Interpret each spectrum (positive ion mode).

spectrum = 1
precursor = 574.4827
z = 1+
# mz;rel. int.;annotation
504.5319;100;
218.2106;60;
201.1636;43;C15H21+
191.1788;47;C14H23+
163.1480;62;C12H19+
109.1012;74;C8H13+
107.0857;55;C8H11+
95.0860;86;C7H11+
81.0701;50;C6H9+
71.0497;55;C4H7O+
C36H64NO4+; most likely C36H63NO4 as [M+H]+. No structure assigned. Class: Prenol lipids. Elutes at 413 s.

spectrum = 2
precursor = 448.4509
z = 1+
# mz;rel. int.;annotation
448.4516;32;C30H58NO+ precursor
186.2214;100;C12H28N+
95.0858;15;C7H11+
85.1016;11;C6H13+
83.0859;17;C6H11+
81.0703;14;C6H9+
71.0861;28;C5H11+
69.0705;24;C5H9+
57.0705;44;C4H9+
55.0549;11;C4H7+
[M+H]+ of C30H57NO; a weak lead is N-dodecyloctadeca-9,12-dienamide, CCCCCC=CCC=CCCCCCCCC(=O)NCCCCCCCCCCCC or something close to it. Class: Fatty Acyls. Elutes at 430 s.
Structure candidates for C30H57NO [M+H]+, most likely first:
N-dodecyloctadeca-9,12-dienamide, CCCCCC=CCC=CCCCCCCCC(=O)NCCCCCCCCCCCC (51%)
other (49%)

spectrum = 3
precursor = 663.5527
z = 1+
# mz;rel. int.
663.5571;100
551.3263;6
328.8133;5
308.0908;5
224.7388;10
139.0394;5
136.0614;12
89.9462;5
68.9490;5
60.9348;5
Reads as inorganic or metal-containing ion. Elutes at 451 s.

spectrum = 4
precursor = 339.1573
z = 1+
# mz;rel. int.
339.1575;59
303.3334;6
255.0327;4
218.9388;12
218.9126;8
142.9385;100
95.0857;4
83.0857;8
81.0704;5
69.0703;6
Small ions: 83.0857 C6H11+, 69.0703 C5H9+. Elutes at 489 s.

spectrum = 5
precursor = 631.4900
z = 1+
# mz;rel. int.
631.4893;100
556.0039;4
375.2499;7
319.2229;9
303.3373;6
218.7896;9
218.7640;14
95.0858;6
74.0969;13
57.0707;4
Small ions: 95.0858 C7H11+, 74.0969 C4H12N+. Elutes at 415 s.

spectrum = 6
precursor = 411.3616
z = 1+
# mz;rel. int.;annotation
411.3618;12;C29H47O+ precursor
109.0650;34;C7H9O+
97.1016;9;C7H13+
97.0651;42;C6H9O+
83.0860;100;C6H11+
81.0704;8;C6H9+
71.0860;10;C5H11+
69.0704;30;C5H9+
57.0705;18;C4H9+
55.0549;23;C4H7+
Tentatively Stigmasta-4,22-dien-3-one, CCC(C=CC(C)C1CCC2C3CCC4=CC(=O)CCC4(C)C3CCC12C)C(C)C (C29H46O, [M+H]+). Class: Steroids and steroid derivatives. Elutes at 439 s.
Structure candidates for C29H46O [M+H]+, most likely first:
Stigmasta-4,22-dien-3-one, CCC(C=CC(C)C1CCC2C3CCC4=CC(=O)CCC4(C)C3CCC12C)C(C)C (59%)
other (41%)

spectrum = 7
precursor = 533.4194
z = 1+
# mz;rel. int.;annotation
121.1013;39;C9H13+
107.0858;40;C8H11+
95.0858;61;C7H11+
93.0702;63;C7H9+
83.0860;49;C6H11+
81.0703;100;C6H9+
79.0547;34;C6H7+
69.0704;63;C5H9+
67.0548;81;C5H7+
55.0549;38;C4H7+
Ion formula probably C33H57O5+. Elutes at 408 s.

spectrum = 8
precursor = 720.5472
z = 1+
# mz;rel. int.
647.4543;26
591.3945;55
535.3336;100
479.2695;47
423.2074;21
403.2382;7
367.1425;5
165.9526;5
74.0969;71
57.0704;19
Small ions: 74.0969 C4H12N+, 57.0704 C4H9+. Elutes at 448 s.

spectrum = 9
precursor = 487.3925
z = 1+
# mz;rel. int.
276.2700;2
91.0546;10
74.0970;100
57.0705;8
Small ions: 91.0546 C7H7+, 74.0970 C4H12N+. Ranked ion formulas (unconfirmed): C27H55N2O3S+ (60% of fragment height). Elutes at 444 s.

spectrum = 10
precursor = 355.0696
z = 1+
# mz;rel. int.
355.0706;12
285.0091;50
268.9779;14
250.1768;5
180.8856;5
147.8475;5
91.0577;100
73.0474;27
Reads as siloxane background ion. Elutes at 568 s.

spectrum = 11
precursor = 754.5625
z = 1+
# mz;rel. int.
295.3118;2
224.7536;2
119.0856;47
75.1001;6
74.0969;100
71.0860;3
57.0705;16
Small ions: 119.0856 C9H11+, 74.0969 C4H12N+. Elutes at 418 s.

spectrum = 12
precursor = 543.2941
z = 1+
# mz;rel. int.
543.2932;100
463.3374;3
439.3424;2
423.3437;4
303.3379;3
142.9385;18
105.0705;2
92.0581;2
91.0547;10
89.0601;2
Precursor loses SO3 to 463.3374. Small ions: 91.0547 C7H7+, 89.0601 C4H9O2+. Possible markers: 91.0547 (benzyl or tropylium). Elutes at 480 s.

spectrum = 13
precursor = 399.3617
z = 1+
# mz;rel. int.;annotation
399.3604;33;C28H47O+ precursor
381.3513;8;C28H45+
123.0805;11;C8H11O+
109.1013;6;C8H13+
109.0650;100;C7H9O+
97.0651;97;C6H9O+
95.0859;9;C7H11+
83.0496;9;C5H7O+
81.0704;10;C6H9+
57.0705;5;C4H9+
Tentatively campest-4-en-3-one, CC(C)C(C)CCC(C)C1CCC2C3CCC4=CC(=O)CCC4(C)C3CCC12C (C28H46O, [M+H]+). Class: Steroids and steroid derivatives. Elutes at 436 s.
Structure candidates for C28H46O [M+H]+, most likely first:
campest-4-en-3-one, CC(C)C(C)CCC(C)C1CCC2C3CCC4=CC(=O)CCC4(C)C3CCC12C (70%)
CCC(C)CCCC(C)C1CCC2C3CCC4=CC(=O)CCC4(C)C3CCC12C (3%)
other (27%)

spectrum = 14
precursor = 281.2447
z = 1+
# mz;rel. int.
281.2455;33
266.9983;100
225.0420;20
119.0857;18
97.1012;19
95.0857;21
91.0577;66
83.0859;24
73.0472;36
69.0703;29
Small ions: 69.0703 C5H9+. Elutes at 483 s.

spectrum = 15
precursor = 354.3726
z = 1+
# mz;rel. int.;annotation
354.3722;100;C23H48NO+ precursor
336.3612;5;
102.0915;3;C5H12NO+
88.0763;10;C4H10NO+
83.0858;6;C6H11+
71.0860;5;C5H11+
69.0703;7;C5H9+
60.0449;8;C2H6NO+
57.0704;9;C4H9+
55.0548;6;C4H7+
C23H48NO+; most likely C23H47NO as [M+H]+. No structure assigned. Elutes at 428 s.

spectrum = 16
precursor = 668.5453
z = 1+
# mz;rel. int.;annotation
339.2890;63;C21H39O3+
121.1011;40;C9H13+
109.1014;47;C8H13+
97.1015;37;C7H13+
95.0859;77;C7H11+
93.0701;60;C7H9+
83.0861;50;C6H11+
81.0703;100;C6H9+
69.0704;60;C5H9+
67.0548;81;C5H7+
Ion formula probably C39H74NO7+. Elutes at 409 s.

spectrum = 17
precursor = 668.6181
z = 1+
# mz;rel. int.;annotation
321.0739;3;
303.3189;6;
297.9833;4;
255.7497;4;
97.9808;3;
74.0969;100;C4H12N+
66.9386;3;
57.0705;12;C4H9+
Ion formula probably C41H82NO5+. Elutes at 474 s.

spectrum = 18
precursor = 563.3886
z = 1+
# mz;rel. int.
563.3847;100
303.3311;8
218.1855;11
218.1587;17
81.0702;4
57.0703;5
Small ions: 81.0702 C6H9+, 57.0703 C4H9+. Elutes at 478 s.

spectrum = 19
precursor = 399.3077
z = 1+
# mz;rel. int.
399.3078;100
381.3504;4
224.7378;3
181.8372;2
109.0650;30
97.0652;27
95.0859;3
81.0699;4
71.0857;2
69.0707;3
Small ions: 109.0650 C7H9O+, 97.0652 C6H9O+, 95.0859 C7H11+, 81.0699 C6H9+, 71.0857 C5H11+. Ranked ion formulas (unconfirmed): C21H44NaO5+ (69% of fragment height). Elutes at 441 s.

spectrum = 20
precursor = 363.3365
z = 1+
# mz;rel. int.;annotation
363.3362;13;C23H43N2O+ precursor
331.3102;100;C22H39N2+
305.2946;4;C20H37N2+
121.0761;34;C7H9N2+
109.0762;2;
95.0607;11;C5H7N2+
Ion formula probably C23H43N2O+. Elutes at 401 s.

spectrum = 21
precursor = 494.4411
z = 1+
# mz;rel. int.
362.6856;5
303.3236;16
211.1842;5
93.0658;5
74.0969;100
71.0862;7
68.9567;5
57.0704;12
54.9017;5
Small ions: 74.0969 C4H12N+, 57.0704 C4H9+. Elutes at 449 s.

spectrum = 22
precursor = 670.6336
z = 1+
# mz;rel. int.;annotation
415.9416;5;
303.3414;6;
303.3083;5;
218.1745;21;C11H24NO3+
218.1478;13;
74.0970;100;
57.0705;10;C4H9+
Ion formula probably C41H84NO5+. Elutes at 458 s.

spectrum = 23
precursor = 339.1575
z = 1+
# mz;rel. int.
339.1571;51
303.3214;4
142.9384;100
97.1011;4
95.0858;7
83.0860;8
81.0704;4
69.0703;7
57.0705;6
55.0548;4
Small ions: 95.0858 C7H11+, 83.0860 C6H11+, 69.0703 C5H9+. Elutes at 420 s.

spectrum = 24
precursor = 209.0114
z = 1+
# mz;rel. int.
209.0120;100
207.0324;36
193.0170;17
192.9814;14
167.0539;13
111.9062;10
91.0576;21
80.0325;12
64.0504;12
Reads as siloxane background ion. Elutes at 600 s.

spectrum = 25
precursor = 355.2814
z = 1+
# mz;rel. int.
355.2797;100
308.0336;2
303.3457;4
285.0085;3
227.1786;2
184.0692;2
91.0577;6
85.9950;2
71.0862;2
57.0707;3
Reads as siloxane background ion. A better scan would help confirm this. Elutes at 405 s.

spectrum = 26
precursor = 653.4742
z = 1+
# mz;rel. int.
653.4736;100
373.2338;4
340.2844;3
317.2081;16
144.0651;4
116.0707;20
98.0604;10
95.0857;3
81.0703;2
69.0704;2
Ion formula C39H66NaO6+; adduct and structure open. This ion alone may not settle the call. Elutes at 402 s.

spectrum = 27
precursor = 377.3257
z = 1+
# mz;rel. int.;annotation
345.3252;29;
303.3133;6;
195.1225;11;C8H19O5+
133.0858;28;
121.0762;8;
107.0706;8;C4H11O3+
89.0601;100;
85.1016;31;C6H13+
71.0861;58;C5H11+
57.0705;73;C4H9+
[M+H]+ of C21H44O5; a weak lead is 2-[2-[2-(2-tridecoxyethoxy)ethoxy]ethoxy]ethanol, CCCCCCCCCCCCCOCCOCCOCCOCCO or something close to it. Class: Organooxygen compounds. Elutes at 414 s.
Structure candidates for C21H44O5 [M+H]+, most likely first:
2-[2-[2-(2-tridecoxyethoxy)ethoxy]ethoxy]ethanol, CCCCCCCCCCCCCOCCOCCOCCOCCO (56%)
other (44%)

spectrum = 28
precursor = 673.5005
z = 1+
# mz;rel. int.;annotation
673.5001;23;C39H70NaO7+ precursor
585.4117;60;C34H58NaO6+
545.3807;100;C31H54NaO6+
544.4090;13;C32H57NaO5+•
489.3552;14;C28H50NaO5+
433.2915;35;
391.2469;13;C21H36NaO5+
335.2188;12;C18H32NaO4+
211.0574;15;C8H12NaO5+
209.1147;11;C10H18NaO3+
Ion formula probably C39H70NaO7+. Elutes at 409 s.

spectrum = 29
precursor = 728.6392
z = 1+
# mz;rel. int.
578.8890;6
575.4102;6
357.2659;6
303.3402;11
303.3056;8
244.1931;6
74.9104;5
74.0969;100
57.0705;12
Ranked ion formulas (unconfirmed): C43H86NO7+ (48% of fragment height). If right, neutral C43H85NO7, [M+H]+. Under C43H86NO7+: assigned ions: 303.3056 C22H39+, 74.0969 C4H12N+, 57.0705 C4H9+. Elutes at 451 s.

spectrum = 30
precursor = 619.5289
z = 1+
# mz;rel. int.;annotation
109.1014;54;C8H13+
97.1013;38;C7H13+
95.0858;84;C7H11+
93.0703;32;C7H9+
83.0860;51;C6H11+
81.0703;100;C6H9+
69.0703;72;C5H9+
67.0547;64;C5H7+
57.0705;34;C4H9+
55.0549;35;C4H7+
C39H71O5+; most likely C39H70O5 as [M+H]+. No structure assigned. Elutes at 410 s.

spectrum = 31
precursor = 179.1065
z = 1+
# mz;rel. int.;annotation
179.1065;11;C11H15O2+ precursor
161.1321;9;
161.0963;47;C11H13O+
137.0821;100;
121.1010;10;C9H13+
121.0646;10;C8H9O+
119.0855;24;C9H11+
95.0607;30;
91.0542;12;C7H7+
59.0498;60;C3H7O+
Ion formula C11H15O2+; adduct and structure open. Possibly formed in the source. Elutes at 562 s.

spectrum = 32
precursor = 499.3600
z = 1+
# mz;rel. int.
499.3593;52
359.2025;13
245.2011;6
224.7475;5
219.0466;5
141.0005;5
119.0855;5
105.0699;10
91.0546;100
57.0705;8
Small ions: 119.0855 C9H11+, 105.0699 C8H9+, 91.0546 C7H7+. Possible markers: 91.0546 (benzyl or tropylium). Elutes at 426 s.

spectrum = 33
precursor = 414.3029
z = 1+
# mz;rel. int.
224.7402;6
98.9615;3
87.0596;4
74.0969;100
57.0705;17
Small ions: 74.0969 C4H12N+. Ranked ion formulas (unconfirmed): C23H44NO3S+ (50% of fragment height). Elutes at 467 s.

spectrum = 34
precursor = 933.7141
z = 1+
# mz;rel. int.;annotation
933.7117;100;C57H98NaO8+ precursor
653.4680;14;
637.4811;21;C39H66NaO5+
415.3321;5;
319.2231;9;
303.3332;6;
95.0857;8;C7H11+
93.0708;6;C7H9+
81.0706;9;C6H9+
67.0549;11;C5H7+
Ion formula probably C57H98NaO8+. Elutes at 438 s.

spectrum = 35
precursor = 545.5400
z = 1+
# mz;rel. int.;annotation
545.5402;100;C36H69N2O+ precursor
475.4984;38;C32H63N2+
303.3369;2;
71.0497;20;C4H7O+
Ion formula probably C36H69N2O+. Elutes at 441 s.

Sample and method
Organism: Streptomyces sp.
Instrument: Q Exactive HF
Data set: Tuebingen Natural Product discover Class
